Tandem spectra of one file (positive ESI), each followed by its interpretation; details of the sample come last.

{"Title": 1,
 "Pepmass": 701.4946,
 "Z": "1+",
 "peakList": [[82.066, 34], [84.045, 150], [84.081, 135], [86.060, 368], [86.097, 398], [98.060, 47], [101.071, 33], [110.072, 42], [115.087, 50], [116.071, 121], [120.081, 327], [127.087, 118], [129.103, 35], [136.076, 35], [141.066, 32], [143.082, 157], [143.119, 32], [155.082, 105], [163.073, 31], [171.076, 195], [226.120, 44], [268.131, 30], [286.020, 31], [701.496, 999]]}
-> Best ion formula, uncertain: C36H66N6NaO6+. This ion alone may not settle the call. Retention time: 326 s.
Assigned peaks: 82.066 C5H8N+; 84.045 C4H6NO+; 84.081 C5H10N+; 86.060 C4H8NO+; 86.097 C5H12N+; 98.060 C5H8NO+; 101.071 C4H9N2O+; 110.072 C5H8N3+; 115.087 C5H11N2O+; 116.071 C5H10NO2+; 120.081 C8H10N+; 127.087 C6H11N2O+; 129.103 C6H13N2O+; 136.076 C8H10NO+; 141.066 C6H9N2O2+; 143.082 C6H11N2O2+; 143.119 C7H15N2O+; 155.082 C7H11N2O2+; 171.076 C7H11N2O3+; 268.131 C15H19NNaO2+; 701.496 C36H66N6NaO6+ (precursor)

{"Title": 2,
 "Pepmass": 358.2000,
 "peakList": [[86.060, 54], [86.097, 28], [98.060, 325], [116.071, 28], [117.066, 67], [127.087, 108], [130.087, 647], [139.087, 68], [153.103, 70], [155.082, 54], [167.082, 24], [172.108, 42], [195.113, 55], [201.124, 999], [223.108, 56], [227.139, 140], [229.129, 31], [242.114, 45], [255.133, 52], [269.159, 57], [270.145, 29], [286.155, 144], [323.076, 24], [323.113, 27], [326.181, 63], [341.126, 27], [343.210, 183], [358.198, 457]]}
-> Best ion formula, uncertain: C16H28N3O6+. Retention time: 169 s.
Assigned peaks: 86.060 C4H8NO+; 98.060 C5H8NO+; 117.066 C4H9N2O2+; 127.087 C6H11N2O+; 130.087 C6H12NO2+; 139.087 C7H11N2O+; 153.103 C8H13N2O+; 155.082 C7H11N2O2+; 172.108 C7H14N3O2+; 195.113 C10H15N2O2+; 201.124 C9H17N2O3+; 223.108 C11H15N2O3+; 227.139 C11H19N2O3+; 242.114 C10H16N3O4+; 255.133 C12H19N2O4+; 286.155 C16H20N3O2+ (H8O4 lost); 358.198 C16H28N3O6+ (precursor)

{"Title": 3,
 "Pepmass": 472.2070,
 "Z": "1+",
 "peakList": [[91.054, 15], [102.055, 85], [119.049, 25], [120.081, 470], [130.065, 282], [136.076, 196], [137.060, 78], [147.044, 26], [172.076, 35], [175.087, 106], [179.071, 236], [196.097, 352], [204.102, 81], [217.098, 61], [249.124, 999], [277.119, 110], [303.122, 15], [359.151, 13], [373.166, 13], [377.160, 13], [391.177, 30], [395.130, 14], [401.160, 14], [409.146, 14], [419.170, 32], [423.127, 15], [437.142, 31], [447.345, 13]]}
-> Low-mass fragments fit 137.060 C8H9O2+, 136.076 C8H10NO+, 130.065 C9H8N+, 120.081 C8H10N+, 102.055 C4H8NO2+. Retention time: 315 s.

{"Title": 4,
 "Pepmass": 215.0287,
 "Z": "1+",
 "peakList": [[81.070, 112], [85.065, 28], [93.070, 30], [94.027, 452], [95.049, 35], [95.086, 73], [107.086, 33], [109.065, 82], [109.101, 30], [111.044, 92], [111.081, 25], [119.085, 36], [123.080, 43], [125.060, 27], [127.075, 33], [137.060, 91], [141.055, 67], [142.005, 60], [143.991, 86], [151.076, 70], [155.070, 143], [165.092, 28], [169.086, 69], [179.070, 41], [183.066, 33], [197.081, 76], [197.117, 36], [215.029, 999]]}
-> The ion is C6H12N2NaOS2+. This ion alone may not settle the call. Retention time: 232 s.

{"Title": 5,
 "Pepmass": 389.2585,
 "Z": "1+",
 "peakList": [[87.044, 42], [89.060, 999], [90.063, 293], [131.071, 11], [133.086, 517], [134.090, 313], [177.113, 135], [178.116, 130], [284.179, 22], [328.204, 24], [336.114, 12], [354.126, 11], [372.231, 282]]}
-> Losses from the precursor: NH3 to 372.231. Low-mass fragments fit 133.086 C6H13O3+, 89.060 C4H9O2+. Retention time: 213 s.

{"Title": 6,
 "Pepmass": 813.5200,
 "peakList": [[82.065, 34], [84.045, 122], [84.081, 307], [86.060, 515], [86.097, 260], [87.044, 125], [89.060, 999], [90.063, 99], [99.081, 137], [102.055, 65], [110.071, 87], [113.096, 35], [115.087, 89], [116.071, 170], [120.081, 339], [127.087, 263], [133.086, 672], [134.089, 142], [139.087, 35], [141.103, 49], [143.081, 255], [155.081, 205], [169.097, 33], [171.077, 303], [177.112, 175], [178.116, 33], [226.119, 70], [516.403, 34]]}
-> Low-mass fragments fit 171.077 C7H11N2O3+, 155.081 C7H11N2O2+, 143.081 C6H11N2O2+, 133.086 C6H13O3+, 127.087 C6H11N2O+, 120.081 C8H10N+, 116.071 C5H10NO2+, 115.087 C5H11N2O+, 110.071 C5H8N3+, 102.055 C4H8NO2+, 99.081 C6H11O+, 89.060 C4H9O2+, 87.044 C4H7O2+, 86.097 C5H12N+, 86.060 C4H8NO+, 84.081 C5H10N+, 84.045 C4H6NO+. Retention time: 358 s.

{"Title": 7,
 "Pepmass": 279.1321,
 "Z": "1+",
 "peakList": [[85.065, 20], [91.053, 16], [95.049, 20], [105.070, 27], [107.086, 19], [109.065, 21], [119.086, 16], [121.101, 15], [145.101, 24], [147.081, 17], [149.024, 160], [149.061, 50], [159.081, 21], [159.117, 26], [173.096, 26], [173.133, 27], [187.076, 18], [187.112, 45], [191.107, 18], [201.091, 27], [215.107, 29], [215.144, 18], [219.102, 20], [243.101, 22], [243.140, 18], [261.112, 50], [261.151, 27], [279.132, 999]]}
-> Low-mass fragments fit 145.101 C11H13+, 121.101 C9H13+, 109.065 C7H9O+, 107.086 C8H11+, 105.070 C8H9+, 95.049 C6H7O+, 85.065 C5H9O+. Retention time: 289 s.

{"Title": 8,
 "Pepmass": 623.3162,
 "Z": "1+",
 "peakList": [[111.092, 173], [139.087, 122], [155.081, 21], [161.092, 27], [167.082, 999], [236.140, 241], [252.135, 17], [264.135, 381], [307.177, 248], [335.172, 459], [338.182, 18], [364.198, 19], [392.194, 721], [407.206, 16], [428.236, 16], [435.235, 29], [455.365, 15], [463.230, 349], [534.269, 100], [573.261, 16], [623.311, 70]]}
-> Low-mass fragments fit 167.082 C8H11N2O2+, 139.087 C7H11N2O+, 111.092 C6H11N2+. Retention time: 145 s.

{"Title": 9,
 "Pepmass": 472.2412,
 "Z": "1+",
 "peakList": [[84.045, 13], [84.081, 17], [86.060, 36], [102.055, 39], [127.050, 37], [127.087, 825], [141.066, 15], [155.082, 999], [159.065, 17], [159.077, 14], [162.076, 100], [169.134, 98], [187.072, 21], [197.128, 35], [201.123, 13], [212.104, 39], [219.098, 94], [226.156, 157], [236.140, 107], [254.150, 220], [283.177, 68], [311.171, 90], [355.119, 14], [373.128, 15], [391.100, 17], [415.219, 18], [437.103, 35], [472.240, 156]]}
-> Low-mass fragments fit 169.134 C9H17N2O+, 162.076 C6H12NO4+, 155.082 C7H11N2O2+, 127.087 C6H11N2O+. Formula candidates: C20H34N5O8+ (score 0.13, explains 95%). Retention time: 186 s.

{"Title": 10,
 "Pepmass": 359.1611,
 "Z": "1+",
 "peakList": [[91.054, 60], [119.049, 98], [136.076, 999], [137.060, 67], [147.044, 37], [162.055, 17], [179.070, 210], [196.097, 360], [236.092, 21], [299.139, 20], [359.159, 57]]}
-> [M+H]+ of C19H22N2O5; a weak lead is COC(=O)C(Cc1ccc(O)cc1)NC(=O)C(N)Cc1ccc(O)cc1 or something close to it. Class: Carboxylic acids and derivatives. Retention time: 233 s.
Assigned peaks: 91.054 C7H7+; 119.049 C8H7O+; 136.076 C8H10NO+; 137.060 C8H9O2+; 179.070 C10H11O3+; 196.097 C10H14NO3+; 359.159 C19H23N2O5+ (precursor)
Possible structures for C19H22N2O5 [M+H]+ (probability): COC(=O)C(Cc1ccc(O)cc1)NC(=O)C(N)Cc1ccc(O)cc1, p=0.56; other, p=0.44

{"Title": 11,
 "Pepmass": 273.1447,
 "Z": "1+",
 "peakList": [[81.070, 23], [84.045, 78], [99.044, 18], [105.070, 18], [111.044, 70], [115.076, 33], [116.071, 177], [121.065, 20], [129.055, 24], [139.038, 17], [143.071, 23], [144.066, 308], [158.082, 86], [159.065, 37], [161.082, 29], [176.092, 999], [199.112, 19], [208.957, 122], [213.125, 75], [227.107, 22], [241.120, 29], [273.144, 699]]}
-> C12H21N2O5+; most likely C12H20N2O5 as [M+H]+. No structure assigned. Retention time: 140 s.
Assigned peaks: 84.045 C4H6NO+; 111.044 C6H7O2+; 116.071 C5H10NO2+; 144.066 C6H10NO3+; 158.082 C7H12NO3+; 176.092 C7H14NO4+ (C5H7NO lost); 273.144 C12H21N2O5+ (precursor)
Possible structures for C12H20N2O5 [M+H]+ (probability): COC(=O)CCC(NC(=O)C1CCCN1)C(=O)OC (in silico), p=0.18; other, p=0.82

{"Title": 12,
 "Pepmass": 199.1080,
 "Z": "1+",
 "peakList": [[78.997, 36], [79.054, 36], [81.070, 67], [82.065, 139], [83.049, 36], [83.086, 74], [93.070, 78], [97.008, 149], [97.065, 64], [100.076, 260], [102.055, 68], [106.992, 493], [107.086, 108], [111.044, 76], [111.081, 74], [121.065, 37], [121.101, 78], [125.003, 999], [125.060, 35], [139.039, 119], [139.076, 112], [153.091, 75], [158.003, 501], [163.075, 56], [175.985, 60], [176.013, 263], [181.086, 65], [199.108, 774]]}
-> Best ion formula, uncertain: C9H15N2O3+. Much of the strong signal is not assigned to this ion. Retention time: 55 s.

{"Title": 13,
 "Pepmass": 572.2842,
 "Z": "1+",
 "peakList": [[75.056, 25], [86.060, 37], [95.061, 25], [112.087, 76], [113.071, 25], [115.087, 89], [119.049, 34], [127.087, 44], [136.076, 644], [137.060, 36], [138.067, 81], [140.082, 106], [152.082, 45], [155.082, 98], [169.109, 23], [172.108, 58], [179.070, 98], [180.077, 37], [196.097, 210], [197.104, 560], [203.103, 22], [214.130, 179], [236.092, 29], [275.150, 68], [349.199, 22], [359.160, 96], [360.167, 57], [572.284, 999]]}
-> Low-mass fragments fit 172.108 C7H14N3O2+, 155.082 C7H11N2O2+, 152.082 C7H10N3O+, 140.082 C6H10N3O+, 138.067 C6H8N3O+, 137.060 C8H9O2+, 136.076 C8H10NO+, 127.087 C6H11N2O+, 115.087 C5H11N2O+, 112.087 C5H10N3+, 86.060 C4H8NO+. Formula candidates: C27H38N7O7+ (score 0.10, explains 100%). Retention time: 201 s.

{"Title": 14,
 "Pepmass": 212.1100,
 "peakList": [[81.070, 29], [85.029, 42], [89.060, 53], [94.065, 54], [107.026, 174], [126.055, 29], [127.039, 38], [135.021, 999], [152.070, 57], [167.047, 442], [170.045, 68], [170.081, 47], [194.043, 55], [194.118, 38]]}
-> Low-mass fragments fit 94.065 C6H8N+. Retention time: 68 s.

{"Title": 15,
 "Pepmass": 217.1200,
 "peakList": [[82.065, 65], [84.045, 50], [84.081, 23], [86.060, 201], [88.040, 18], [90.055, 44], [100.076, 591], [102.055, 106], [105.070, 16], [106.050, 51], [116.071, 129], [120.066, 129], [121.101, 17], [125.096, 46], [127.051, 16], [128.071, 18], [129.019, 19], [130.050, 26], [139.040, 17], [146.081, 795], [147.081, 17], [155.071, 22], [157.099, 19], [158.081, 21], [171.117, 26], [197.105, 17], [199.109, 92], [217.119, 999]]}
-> Losses from the precursor: H2O to 199.109. Low-mass fragments fit 146.081 C6H12NO3+, 125.096 C8H13O+, 120.066 C4H10NO3+, 116.071 C5H10NO2+, 106.050 C3H8NO3+, 102.055 C4H8NO2+, 100.076 C5H10NO+, 90.055 C3H8NO2+, 86.060 C4H8NO+, 84.045 C4H6NO+, 82.065 C5H8N+. Retention time: 51 s.

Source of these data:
Source given for the study: environmental samples
Instrument: Q Exactive
Preparation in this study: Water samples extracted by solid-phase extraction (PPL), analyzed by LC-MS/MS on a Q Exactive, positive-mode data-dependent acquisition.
Extract: solid-phase extraction (PPL)
Setting: coral reef, Moorea
Material: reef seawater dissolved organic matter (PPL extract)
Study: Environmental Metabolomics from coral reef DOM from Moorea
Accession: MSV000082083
